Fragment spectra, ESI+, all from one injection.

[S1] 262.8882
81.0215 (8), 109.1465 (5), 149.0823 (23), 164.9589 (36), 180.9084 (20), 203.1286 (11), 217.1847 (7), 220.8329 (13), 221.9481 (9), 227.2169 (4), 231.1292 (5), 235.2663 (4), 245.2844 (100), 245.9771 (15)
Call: Reads as inorganic or metal-containing ion. A better scan would help confirm this. Confidence 0.78. It comes off at 2.6 min.

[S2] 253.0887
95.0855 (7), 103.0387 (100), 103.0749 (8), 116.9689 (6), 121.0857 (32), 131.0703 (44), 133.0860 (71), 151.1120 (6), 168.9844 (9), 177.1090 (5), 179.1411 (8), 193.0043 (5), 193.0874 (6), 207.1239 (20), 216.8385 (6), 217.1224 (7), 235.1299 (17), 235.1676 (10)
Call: By mass alone: 151.1120 C10H15O+, 121.0857 C5H13O3+, 103.0387 C4H7O3+, 95.0855 C7H11+. Candidate ion formulas, none certain: C13H17O3S+ (55% of fragment height). Top candidate: [M+H]+ of C13H16O3S. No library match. It comes off at 2.7 min.

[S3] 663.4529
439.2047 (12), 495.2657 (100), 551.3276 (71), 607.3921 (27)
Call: Mass differences fit C4H8 to 607.3921. [M+H]+ of C42H63O4P; probably Tris(2,4-di-tert-butylphenyl)phosphate, CC(C)(C)c1ccc(OP(=O)(Oc2ccc(C(C)(C)C)cc2C(C)(C)C)Oc2ccc(C(C)(C)C)cc2C(C)(C)C)c(C(C)(C)C)c1 or a near isomer. Class: Organic phosphoric acids and derivatives. Confidence 0.75. It comes off at 2.5 min.
Structure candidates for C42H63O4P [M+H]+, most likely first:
  Tris(2,4-di-tert-butylphenyl)phosphate, CC(C)(C)c1ccc(OP(=O)(Oc2ccc(C(C)(C)C)cc2C(C)(C)C)Oc2ccc(C(C)(C)C)cc2C(C)(C)C)c(C(C)(C)C)c1 0.40
  tris(3,5-ditert-butylphenyl) phosphate, CC(C)(C)c1cc(OP(=O)(Oc2cc(C(C)(C)C)cc(C(C)(C)C)c2)Oc2cc(C(C)(C)C)cc(C(C)(C)C)c2)cc(C(C)(C)C)c1 0.04
  not listed 0.56

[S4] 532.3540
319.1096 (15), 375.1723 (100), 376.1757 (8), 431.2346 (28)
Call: Candidate ion formulas, none certain: C31H51NO4P+ (83% of fragment height). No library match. It comes off at 2.8 min.

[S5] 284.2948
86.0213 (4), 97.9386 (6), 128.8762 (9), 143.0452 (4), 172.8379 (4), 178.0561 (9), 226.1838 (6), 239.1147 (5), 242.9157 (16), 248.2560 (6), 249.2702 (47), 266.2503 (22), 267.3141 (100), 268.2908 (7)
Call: Best ion formula, uncertain: C18H38NO+. A better scan would help confirm this. Some main peaks are unassigned, so the spectrum may be mixed. It comes off at 2.3 min.

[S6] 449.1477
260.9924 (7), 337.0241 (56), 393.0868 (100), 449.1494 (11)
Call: Mass differences fit C4H8 to 393.0868. Best ion formula, uncertain: C19H31O8P2+. A better scan would help confirm this. Confidence 0.71. It comes off at 2.9 min.
Structure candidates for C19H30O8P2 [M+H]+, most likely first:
  CC(C)(C)c1ccc(OP2(=O)OCC3(COP(=O)(O)OC3)CO2)c(C(C)(C)C)c1 0.32
  not listed 0.68

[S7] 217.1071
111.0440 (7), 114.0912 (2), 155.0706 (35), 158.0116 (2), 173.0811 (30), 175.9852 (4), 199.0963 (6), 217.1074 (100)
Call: Mass differences fit H2O to 199.0963. By mass alone: 155.0706 C8H11O3+. Candidate ion formulas, none certain: C10H17O5+ (74% of fragment height). Top candidate: [M+H]+ of C10H16O5. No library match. It comes off at 2.6 min.

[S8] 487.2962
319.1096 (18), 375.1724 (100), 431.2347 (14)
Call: Mass differences fit C4H8 to 431.2347. Tentatively CC(C)(C)c1cc2c(c(C(C)(C)C)c1)OP(=O)(O)Oc1c(cc(C(C)(C)C)cc1C(C)(C)C)C2 (C29H43O4P, [M+H]+). Class: Organic phosphoric acids and derivatives. Confidence 0.54. It comes off at 2.8 min.
Structure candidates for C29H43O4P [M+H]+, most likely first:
  CC(C)(C)c1cc2c(c(C(C)(C)C)c1)OP(=O)(O)Oc1c(cc(C(C)(C)C)cc1C(C)(C)C)C2 0.54
  CC(C)(C)c1ccc2c(C(C)(C)C)c1Cc1c(C(C)(C)C)ccc(c1C(C)(C)C)OP(=O)(O)O2 0.04
  COP1(=O)Oc2c(cc(C(C)(C)C)cc2C(C)(C)C)-c2cc(C(C)(C)C)cc(C(C)(C)C)c2O1 0.04
  CC(C)(C)c1cc2c(c(C(C)(C)C)c1)Cc1c(cc(C(C)(C)C)cc1C(C)(C)C)OP(=O)(O)O2 0.04
  not listed 0.34

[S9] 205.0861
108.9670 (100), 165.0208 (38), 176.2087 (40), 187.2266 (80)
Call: Reads as inorganic or metal-containing ion. A better scan would help confirm this. Confidence 0.68. It comes off at 2.4 min.

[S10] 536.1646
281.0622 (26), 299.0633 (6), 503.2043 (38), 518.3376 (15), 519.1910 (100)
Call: Reads as siloxane background ion. A better scan would help confirm this. Confidence 0.93. It comes off at 2.4 min.

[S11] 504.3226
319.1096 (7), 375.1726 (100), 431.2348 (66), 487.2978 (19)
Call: Mass differences fit NH3 to 487.2978. Best ion formula, uncertain: C29H47NO4P+. Confidence 0.59. It comes off at 2.8 min.
Structure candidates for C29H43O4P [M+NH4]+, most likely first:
  CC(C)(C)c1cc2c(c(C(C)(C)C)c1)OP(=O)(O)Oc1c(cc(C(C)(C)C)cc1C(C)(C)C)C2 0.47
  not listed 0.53

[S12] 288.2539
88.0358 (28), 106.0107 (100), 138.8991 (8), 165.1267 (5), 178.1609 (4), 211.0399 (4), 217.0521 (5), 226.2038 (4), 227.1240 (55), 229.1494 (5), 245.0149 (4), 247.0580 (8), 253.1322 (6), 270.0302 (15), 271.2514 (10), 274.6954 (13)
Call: Best ion formula, uncertain: C16H34NO3+. A better scan would help confirm this. Some main peaks are unassigned, so the spectrum may be mixed. It comes off at 2.4 min.

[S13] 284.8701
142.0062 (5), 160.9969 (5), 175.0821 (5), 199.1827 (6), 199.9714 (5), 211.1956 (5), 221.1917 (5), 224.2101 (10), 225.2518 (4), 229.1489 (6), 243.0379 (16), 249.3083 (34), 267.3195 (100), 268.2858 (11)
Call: Reads as inorganic or metal-containing ion. A better scan would help confirm this. Confidence 0.78. It comes off at 2.2 min.

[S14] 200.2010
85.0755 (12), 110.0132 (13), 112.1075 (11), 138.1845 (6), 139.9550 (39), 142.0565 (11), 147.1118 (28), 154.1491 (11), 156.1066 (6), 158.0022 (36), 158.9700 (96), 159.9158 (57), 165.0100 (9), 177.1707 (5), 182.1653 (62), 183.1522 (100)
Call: Best ion formula, uncertain: C12H26NO+. A better scan would help confirm this. Some main peaks are unassigned, so the spectrum may be mixed. It comes off at 2.4 min.

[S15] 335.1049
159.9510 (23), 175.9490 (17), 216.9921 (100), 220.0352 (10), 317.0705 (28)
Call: Best ion formula, uncertain: C16H19N2O4S+. A better scan would help confirm this. Some main peaks are unassigned, so the spectrum may be mixed. It comes off at 2.7 min.

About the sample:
Sample origin: Homo sapiens
Mass spectrometer: LTQ Orbitrap Velos
Preparation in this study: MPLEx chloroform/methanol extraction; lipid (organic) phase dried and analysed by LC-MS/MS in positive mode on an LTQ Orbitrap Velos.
Sample metadata: material: Calu-3 2B4 cells; treatment: MERS-CoV expressing RFP infection; method: lipidomics, positive mode; time: 12 hours
Title: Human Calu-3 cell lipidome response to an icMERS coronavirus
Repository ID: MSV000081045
